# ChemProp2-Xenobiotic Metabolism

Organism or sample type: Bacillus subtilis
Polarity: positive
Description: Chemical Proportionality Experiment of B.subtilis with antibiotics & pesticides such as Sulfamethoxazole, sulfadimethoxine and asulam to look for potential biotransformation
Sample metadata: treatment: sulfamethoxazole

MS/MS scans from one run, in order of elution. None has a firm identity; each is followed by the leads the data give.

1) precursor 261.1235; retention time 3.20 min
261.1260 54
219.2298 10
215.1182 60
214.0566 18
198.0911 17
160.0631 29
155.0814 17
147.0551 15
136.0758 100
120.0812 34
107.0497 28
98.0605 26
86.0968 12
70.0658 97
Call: Precursor loses CH2O2 to 215.1182. By mass alone: 155.0814 C7H11N2O2+, 147.0551 C8H7N2O+, 136.0758 C8H10NO+, 120.0812 C8H10N+, 107.0497 C7H7O+, 98.0605 C5H8NO+, 86.0968 C5H12N+. Often a marker: 136.0758 (tyrosine immonium), 120.0812 (phenylalanine immonium); isomers are possible.

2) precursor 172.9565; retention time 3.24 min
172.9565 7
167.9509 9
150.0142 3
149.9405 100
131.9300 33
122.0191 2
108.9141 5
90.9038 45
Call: Reads as inorganic or metal-containing ion. (p = 0.80)

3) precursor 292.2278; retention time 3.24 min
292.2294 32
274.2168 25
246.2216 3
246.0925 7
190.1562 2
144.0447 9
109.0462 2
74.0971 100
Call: Best ion formula, uncertain: C18H30NO2+. A better scan would help confirm this. (p = 0.76).
Fragment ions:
- 74.0971 = C4H12N+
- 274.2168 = C18H28NO+ (loss of H2O)
- 292.2294 = C18H30NO2+ precursor
